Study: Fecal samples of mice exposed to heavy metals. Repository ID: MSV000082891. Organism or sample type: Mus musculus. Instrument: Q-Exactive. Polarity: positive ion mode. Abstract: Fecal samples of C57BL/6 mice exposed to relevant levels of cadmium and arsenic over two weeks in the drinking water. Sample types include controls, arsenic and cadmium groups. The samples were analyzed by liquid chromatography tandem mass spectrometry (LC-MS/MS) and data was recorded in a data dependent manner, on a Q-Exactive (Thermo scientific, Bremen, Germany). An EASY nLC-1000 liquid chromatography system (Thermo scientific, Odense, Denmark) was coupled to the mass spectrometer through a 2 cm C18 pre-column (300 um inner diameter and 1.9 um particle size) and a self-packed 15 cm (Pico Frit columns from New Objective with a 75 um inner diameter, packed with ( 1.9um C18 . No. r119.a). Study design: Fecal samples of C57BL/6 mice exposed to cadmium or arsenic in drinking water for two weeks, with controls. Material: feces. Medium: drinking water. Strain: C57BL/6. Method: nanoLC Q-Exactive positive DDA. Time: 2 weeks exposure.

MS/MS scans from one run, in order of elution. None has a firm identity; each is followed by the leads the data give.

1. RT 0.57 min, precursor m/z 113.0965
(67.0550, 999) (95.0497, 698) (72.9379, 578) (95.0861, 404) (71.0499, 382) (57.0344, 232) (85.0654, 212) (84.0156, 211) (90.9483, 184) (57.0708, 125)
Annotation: Ion C7H13O+, likely [M+H]+ of C7H12O; structure open.
Possible structures for C7H12O [M+H]+ (probability): 4-Heptenal, CCC=CCCC=O (0.08) | 1-Hepten-3-one, C=CC(=O)CCCC (0.04) | 3-ethylpenta-1,4-dien-3-ol, C=CC(O)(C=C)CC (0.04) | 1,6-Heptadien-4-ol, C=CCC(O)CC=C (0.03) | other (0.81)
Fragment ions: 95.0861: C7H11+ loss of H2O | 85.0654: C5H9O+ loss of C2H4 | 71.0499: C4H7O+ loss of C3H6 | 67.0550: C5H7+ loss of C2H6O | 57.0708: C4H9+ loss of C3H4O | 57.0344: C3H5O+ loss of C4H8

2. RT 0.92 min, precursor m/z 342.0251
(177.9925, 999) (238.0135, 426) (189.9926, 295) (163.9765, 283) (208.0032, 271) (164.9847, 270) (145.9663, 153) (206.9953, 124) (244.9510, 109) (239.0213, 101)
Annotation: Likely iron adduct ion: FeC9H18O10+.

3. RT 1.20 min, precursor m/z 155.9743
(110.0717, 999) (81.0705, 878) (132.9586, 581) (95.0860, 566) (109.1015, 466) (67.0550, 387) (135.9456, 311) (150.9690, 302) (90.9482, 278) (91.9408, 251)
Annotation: No annotation.

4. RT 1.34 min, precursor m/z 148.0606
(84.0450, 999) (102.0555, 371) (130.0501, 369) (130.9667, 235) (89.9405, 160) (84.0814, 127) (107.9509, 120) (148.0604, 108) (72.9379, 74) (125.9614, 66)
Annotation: Likely glutamic acid, NC(CCC(=O)O)C(=O)O (C5H9NO4, [M+H]+). A better scan would help confirm this.
Possible structures for C5H9NO4 [M+H]+ (probability): glutamic acid, NC(CCC(=O)O)C(=O)O (0.89) | other (0.11)
Fragment ions: 148.0604: C5H10NO4+ precursor | 130.0501: C5H8NO3+ loss of H2O | 102.0555: C4H8NO2+ loss of CH2O2 | 84.0450: C4H6NO+ loss of CH2O2 + H2O

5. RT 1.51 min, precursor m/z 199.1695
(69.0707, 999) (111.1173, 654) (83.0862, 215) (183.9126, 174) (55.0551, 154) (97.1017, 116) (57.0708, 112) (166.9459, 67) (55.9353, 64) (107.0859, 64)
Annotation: Ion C12H23O2+, likely [M+H]+ of C12H22O2; structure open.
Fragment ions: 111.1173: C8H15+ loss of C4H8O2 | 107.0859: C8H11+ loss of C4H12O2 | 97.1017: C7H13+ | 83.0862: C6H11+ | 69.0707: C5H9+ | 57.0708: C4H9+ | 55.0551: C4H7+

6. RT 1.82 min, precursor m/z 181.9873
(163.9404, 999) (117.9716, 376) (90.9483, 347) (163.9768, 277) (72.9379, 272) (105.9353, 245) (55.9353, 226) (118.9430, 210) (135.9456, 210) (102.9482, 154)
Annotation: Likely inorganic or metal-containing ion.

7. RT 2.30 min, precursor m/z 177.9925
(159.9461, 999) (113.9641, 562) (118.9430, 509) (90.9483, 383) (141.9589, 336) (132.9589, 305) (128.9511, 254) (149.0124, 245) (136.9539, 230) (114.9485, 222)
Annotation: Likely inorganic or metal-containing ion.

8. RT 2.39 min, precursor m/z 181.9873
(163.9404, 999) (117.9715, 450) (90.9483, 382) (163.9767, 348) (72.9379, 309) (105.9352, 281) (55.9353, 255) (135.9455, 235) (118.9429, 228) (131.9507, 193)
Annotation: Likely inorganic or metal-containing ion.

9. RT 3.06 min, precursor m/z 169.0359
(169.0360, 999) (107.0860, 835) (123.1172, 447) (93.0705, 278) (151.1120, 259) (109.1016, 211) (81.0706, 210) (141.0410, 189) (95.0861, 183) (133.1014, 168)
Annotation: Tentative composition C5H5N4O3+. The call may need more than this one scan. Much of the strong signal is not assigned to this ion.

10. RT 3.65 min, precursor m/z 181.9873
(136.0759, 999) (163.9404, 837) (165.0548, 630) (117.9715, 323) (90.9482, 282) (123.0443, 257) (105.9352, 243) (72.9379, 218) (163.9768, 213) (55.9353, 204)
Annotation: Likely inorganic or metal-containing ion.

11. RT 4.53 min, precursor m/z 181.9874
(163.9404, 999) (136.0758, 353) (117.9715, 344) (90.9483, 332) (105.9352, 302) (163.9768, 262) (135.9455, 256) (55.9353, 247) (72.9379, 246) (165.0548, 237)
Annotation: Likely inorganic or metal-containing ion.

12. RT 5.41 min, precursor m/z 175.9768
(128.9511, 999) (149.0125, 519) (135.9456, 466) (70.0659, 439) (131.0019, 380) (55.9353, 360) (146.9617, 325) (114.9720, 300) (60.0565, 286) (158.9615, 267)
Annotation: Likely iron adduct ion: FeC4H8O4+.

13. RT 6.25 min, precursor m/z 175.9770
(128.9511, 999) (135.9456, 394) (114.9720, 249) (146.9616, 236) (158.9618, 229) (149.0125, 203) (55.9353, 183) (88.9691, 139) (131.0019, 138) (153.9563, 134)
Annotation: Likely iron adduct ion: FeC4H8O4+.

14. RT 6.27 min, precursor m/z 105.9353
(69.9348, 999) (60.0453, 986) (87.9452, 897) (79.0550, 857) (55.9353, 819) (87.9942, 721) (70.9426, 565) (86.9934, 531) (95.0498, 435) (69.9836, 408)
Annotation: Unknown.

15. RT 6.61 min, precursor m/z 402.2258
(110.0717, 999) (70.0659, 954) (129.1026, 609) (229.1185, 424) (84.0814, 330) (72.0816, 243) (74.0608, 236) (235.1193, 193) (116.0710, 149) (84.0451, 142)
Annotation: By mass alone: 116.0710 C5H10NO2+, 84.0814 C5H10N+, 84.0451 C4H6NO+, 74.0608 C3H8NO+, 72.0816 C4H10N+, 70.0659 C4H8N+.

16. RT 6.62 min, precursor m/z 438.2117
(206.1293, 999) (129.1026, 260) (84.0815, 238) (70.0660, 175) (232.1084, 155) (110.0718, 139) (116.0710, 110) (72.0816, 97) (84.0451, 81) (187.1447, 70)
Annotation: By mass alone: 116.0710 C5H10NO2+, 84.0815 C5H10N+, 84.0451 C4H6NO+, 72.0816 C4H10N+, 70.0660 C4H8N+.

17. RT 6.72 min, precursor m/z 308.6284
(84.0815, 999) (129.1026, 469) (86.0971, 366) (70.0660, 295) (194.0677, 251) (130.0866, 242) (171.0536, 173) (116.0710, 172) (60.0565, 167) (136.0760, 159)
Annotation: By mass alone: 86.0971 C5H12N+, 84.0815 C5H10N+, 70.0660 C4H8N+.

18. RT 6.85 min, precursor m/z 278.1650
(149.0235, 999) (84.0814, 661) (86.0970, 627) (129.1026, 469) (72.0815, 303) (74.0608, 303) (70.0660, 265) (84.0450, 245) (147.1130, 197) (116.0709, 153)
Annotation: By mass alone: 147.1130 C6H15N2O2+, 116.0709 C5H10NO2+, 86.0970 C5H12N+, 84.0814 C5H10N+, 84.0450 C4H6NO+, 74.0608 C3H8NO+, 72.0815 C4H10N+, 70.0660 C4H8N+.

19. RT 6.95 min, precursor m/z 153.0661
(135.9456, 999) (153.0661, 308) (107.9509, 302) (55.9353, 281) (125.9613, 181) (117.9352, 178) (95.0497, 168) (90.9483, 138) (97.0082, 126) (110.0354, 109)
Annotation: Ion C7H9N2O2+, likely [M+H]+ of C7H8N2O2; structure open. Much of the strong signal is not assigned to this ion.

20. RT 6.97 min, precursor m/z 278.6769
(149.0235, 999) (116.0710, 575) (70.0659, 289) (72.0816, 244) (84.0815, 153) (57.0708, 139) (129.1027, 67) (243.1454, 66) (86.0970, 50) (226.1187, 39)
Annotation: By mass alone: 72.0816 C4H10N+, 70.0659 C4H8N+, 57.0708 C4H9+.

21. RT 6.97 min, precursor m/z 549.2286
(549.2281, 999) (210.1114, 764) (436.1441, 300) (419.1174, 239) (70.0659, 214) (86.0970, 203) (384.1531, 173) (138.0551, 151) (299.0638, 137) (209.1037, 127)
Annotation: By mass alone: 86.0970 C5H12N+, 70.0659 C4H8N+.

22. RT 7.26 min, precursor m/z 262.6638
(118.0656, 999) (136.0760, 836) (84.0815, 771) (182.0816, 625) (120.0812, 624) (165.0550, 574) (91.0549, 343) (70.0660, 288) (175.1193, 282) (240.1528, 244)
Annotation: Not annotated.

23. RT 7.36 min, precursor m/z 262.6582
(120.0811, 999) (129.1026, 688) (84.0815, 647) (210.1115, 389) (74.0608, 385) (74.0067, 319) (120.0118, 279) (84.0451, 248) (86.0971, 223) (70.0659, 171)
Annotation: No annotation.

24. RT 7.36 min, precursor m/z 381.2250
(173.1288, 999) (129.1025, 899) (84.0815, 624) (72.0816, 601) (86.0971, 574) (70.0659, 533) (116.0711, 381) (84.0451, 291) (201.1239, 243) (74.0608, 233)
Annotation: By mass alone: 116.0711 C5H10NO2+, 86.0971 C5H12N+, 84.0815 C5H10N+, 84.0451 C4H6NO+, 74.0608 C3H8NO+, 72.0816 C4H10N+, 70.0659 C4H8N+.

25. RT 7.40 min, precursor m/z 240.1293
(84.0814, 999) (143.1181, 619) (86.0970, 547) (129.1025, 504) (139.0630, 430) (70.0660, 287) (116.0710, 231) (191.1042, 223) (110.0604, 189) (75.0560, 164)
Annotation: By mass alone: 75.0560 C2H7N2O+.

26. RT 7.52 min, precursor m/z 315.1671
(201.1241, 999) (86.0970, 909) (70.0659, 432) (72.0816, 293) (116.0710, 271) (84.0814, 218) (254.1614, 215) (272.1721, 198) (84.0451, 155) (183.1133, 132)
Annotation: By mass alone: 116.0710 C5H10NO2+, 86.0970 C5H12N+, 84.0814 C5H10N+, 84.0451 C4H6NO+, 72.0816 C4H10N+, 70.0659 C4H8N+. Tentative formulas, best first: C13H23N4O5+ (86% of fragment height).

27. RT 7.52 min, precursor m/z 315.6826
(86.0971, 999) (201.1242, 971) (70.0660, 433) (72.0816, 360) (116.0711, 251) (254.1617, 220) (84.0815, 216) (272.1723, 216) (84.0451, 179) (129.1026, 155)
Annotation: By mass alone: 86.0971 C5H12N+, 84.0815 C5H10N+, 84.0451 C4H6NO+, 72.0816 C4H10N+, 70.0660 C4H8N+.

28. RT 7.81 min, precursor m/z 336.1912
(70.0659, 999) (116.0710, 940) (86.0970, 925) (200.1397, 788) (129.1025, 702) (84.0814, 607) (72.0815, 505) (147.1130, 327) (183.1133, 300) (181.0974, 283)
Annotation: By mass alone: 147.1130 C6H15N2O2+, 116.0710 C5H10NO2+, 86.0970 C5H12N+, 84.0814 C5H10N+, 72.0815 C4H10N+, 70.0659 C4H8N+. Tentative formulas, best first: C17H26N3O4+ (100% of fragment height).

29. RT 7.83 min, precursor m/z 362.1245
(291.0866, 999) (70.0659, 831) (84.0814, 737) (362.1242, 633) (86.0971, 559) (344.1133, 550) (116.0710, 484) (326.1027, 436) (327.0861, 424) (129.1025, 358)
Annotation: Tentative composition C18H20NO7+. A better scan would help confirm this.
Fragment ions: 362.1242: C18H20NO7+ precursor | 344.1133: C18H18NO6+ loss of H2O | 327.0861: C18H15O6+ loss of H2O + NH3 | 326.1027: C18H16NO5+ loss of 2 H2O | 291.0866: C15H15O6+ loss of C3H5NO | 116.0710: C5H10NO2+ | 86.0971: C5H12N+ | 84.0814: C5H10N+ | 70.0659: C4H8N+

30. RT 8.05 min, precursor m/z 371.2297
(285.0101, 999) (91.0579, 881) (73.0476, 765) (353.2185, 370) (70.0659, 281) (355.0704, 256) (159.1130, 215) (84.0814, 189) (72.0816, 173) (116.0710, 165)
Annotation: By mass alone: 116.0710 C5H10NO2+, 84.0814 C5H10N+, 72.0816 C4H10N+, 70.0659 C4H8N+.

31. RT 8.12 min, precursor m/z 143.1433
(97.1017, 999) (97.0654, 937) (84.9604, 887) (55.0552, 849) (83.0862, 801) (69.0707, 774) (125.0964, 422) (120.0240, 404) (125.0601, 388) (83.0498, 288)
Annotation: Ion C9H19O+, likely [M+H]+ of C9H18O; structure open.

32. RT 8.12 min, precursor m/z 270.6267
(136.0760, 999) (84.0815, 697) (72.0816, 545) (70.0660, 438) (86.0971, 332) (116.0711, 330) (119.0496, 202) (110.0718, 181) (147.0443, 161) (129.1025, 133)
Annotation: By mass alone: 70.0660 C4H8N+.

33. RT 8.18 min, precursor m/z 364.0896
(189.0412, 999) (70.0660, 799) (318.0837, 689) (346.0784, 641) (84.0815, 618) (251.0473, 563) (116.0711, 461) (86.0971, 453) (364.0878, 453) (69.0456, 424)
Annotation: Tentative formulas, best first: C14H14N5O7+ (94% of fragment height). The first would be C14H13N5O7 as [M+H]+. If C14H14N5O7+: peaks explained: 346.0784 C14H12N5O6+, 318.0837 C13H12N5O5+, 189.0412 C8H5N4O2+, 70.0660 C4H8N+, 69.0456 C3H5N2+.

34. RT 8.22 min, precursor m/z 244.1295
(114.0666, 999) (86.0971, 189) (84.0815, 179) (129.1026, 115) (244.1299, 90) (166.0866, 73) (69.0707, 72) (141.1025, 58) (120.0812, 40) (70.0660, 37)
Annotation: Tentative composition C10H18N3O4+. Another ion of the same compound would help confirm this.
Fragment ions: 244.1299: C10H18N3O4+ precursor | 166.0866: C9H12NO2+ loss of CH6N2O2 | 141.1025: C7H13N2O+ | 129.1026: C6H13N2O+ | 120.0812: C8H10N+ | 114.0666: C4H8N3O+ | 86.0971: C5H12N+ | 84.0815: C5H10N+ | 69.0707: C5H9+
